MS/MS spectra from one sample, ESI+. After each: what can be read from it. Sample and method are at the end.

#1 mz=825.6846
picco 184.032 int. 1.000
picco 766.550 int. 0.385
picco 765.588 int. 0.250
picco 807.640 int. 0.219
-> Probably SM 43:3;O2, C48H93N2O6P, as [M+H]+. A better scan would help confirm this. tR 1356 s.

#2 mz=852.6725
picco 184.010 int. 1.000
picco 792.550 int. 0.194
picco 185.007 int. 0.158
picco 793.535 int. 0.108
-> Tentative composition C50H93NO7P+. What was isolated is the M+2 isotope of that ion. tR 1364 s.

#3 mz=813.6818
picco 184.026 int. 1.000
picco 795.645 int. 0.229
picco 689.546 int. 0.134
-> Tentative composition C47H94N2O6P+. A better scan would help confirm this. tR 1366 s.

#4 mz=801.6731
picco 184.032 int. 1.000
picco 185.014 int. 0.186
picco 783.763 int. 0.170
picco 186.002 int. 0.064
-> Tentative composition C46H92N2O6P+. What was isolated is the M+2 isotope of that ion. tR 1367 s.

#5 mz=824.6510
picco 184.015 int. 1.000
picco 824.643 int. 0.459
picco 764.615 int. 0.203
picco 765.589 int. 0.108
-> Ion C48H91NO7P+, likely [M+H]+ of C48H90NO7P; structure open. A better scan would help confirm this. tR 1373 s.
Peaks: 824.643 C48H91NO7P+ (precursor); 184.015 C7H7NO3P+

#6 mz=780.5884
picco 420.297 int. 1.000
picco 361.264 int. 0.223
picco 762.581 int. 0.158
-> Tentative composition C45H83NO7P+. tR 1375 s.

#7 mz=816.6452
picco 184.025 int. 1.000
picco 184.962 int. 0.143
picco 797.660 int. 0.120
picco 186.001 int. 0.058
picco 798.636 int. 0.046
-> Tentative composition C46H91NO8P+. tR 1375 s.

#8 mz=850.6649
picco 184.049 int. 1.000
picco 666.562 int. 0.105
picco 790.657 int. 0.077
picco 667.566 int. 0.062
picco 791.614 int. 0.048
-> Tentative composition C50H93NO7P+. A better scan would help confirm this. tR 1381 s.
Peaks: 667.566 C44H75O4+ (loss of C6H18NO3P)

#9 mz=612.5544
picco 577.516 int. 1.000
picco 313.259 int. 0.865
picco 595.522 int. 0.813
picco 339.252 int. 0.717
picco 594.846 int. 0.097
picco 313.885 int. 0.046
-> Composition C37H74NO5+; not identified further. tR 1387 s.

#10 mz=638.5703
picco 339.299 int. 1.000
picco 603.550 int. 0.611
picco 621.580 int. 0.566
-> Tentative composition C39H76NO5+. Much of the strong signal is not assigned to this ion. tR 1390 s.

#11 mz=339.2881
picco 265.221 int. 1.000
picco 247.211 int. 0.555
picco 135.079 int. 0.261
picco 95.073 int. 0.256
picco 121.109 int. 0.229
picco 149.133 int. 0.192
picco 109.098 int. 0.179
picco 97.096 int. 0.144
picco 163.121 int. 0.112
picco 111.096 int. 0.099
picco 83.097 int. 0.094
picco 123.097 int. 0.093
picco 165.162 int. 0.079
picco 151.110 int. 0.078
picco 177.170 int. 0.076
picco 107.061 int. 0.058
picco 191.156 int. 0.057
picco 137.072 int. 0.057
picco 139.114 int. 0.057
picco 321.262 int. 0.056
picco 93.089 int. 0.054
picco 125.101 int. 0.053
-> Composition C21H39O3+; not identified further. A better scan would help confirm this. Much of the strong signal is not assigned to this ion. tR 1390 s.

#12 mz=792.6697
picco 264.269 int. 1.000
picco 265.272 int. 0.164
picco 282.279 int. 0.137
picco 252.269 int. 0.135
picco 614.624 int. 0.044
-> Tentatively the lipid HexCer 42:2;O2 (C48H91NO8, [M+H-H2O]+). tR 1398 s.
Peaks: 614.624 C42H80NO+ (loss of C6H10O6); 282.279 C18H36NO+; 264.269 C18H34N+; 252.269 C17H34N+

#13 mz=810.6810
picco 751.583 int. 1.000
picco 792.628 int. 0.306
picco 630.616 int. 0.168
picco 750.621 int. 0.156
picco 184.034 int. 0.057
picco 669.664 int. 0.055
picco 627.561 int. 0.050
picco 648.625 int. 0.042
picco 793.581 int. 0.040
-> Tentative composition C48H92NO8+. A better scan would help confirm this. Much of the strong signal is not assigned to this ion. tR 1401 s.

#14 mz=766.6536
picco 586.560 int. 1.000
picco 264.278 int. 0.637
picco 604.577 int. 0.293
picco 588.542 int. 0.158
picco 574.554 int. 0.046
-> Composition C46H88NO7+; not identified further. A better scan would help confirm this. tR 1403 s.

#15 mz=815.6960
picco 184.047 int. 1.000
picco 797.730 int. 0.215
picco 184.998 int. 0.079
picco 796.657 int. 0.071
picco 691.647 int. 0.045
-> Tentative composition C47H96N2O6P+. A better scan would help confirm this. tR 1410 s.

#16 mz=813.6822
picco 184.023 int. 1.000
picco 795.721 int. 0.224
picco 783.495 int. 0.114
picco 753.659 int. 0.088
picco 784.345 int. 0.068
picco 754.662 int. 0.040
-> Tentative composition C47H94N2O6P+. A better scan would help confirm this. tR 1412 s.

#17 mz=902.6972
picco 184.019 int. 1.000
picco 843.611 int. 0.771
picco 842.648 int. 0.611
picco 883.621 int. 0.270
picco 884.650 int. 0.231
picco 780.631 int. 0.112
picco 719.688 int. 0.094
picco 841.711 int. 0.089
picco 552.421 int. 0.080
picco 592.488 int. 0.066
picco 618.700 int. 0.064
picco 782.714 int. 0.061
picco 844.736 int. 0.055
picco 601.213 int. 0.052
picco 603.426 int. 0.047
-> Tentative composition C52H98NNaO7P+. This ion alone may not settle the call. tR 1416 s.

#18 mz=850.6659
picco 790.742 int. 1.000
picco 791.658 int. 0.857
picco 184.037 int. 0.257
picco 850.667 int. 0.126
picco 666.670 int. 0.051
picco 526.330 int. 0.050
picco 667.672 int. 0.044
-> Composition C50H93NO7P+; not identified further. Class: Glycerophospholipids. A better scan would help confirm this. tR 1419 s.
Peaks: 850.667 C50H93NO7P+ (precursor); 791.658 C48H90NO5P+•; 667.672 C47H87O+ (loss of C3H6NO6P); 526.330 C28H49NO6P+; 184.037 C4H11NO5P+

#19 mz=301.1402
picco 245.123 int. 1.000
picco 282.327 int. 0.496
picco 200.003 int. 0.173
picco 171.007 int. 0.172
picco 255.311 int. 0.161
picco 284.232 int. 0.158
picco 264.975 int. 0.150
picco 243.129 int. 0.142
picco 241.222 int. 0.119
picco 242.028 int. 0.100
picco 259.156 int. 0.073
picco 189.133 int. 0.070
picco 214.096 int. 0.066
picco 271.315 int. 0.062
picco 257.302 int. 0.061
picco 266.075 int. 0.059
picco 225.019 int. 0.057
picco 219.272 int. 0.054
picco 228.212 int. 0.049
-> Tentative composition C16H22NaO4+. A better scan would help confirm this. tR 1424 s.

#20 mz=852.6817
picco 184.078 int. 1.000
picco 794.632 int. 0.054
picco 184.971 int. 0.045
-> Tentative composition C50H95NO7P+. Much of the strong signal is not assigned to this ion. tR 1425 s.

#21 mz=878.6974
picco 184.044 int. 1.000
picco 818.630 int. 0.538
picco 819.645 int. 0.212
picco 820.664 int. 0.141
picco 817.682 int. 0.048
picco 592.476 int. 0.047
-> Tentative composition C52H97NO7P+. A better scan would help confirm this. tR 1431 s.
Peaks: 817.682 C51H94O5P+ (loss of CH3NO2)

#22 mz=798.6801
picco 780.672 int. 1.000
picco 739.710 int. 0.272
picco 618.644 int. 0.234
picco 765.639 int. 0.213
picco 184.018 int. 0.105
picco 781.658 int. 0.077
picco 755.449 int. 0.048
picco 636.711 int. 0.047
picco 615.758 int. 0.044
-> Probably HexCer 41:1;O2, C47H91NO8, as [M+H]+. tR 1435 s.
Peaks: 781.658 C47H89O8+ (loss of NH3); 780.672 C47H90NO7+ (loss of H2O)

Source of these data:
Organism or sample type: Homo sapiens
Study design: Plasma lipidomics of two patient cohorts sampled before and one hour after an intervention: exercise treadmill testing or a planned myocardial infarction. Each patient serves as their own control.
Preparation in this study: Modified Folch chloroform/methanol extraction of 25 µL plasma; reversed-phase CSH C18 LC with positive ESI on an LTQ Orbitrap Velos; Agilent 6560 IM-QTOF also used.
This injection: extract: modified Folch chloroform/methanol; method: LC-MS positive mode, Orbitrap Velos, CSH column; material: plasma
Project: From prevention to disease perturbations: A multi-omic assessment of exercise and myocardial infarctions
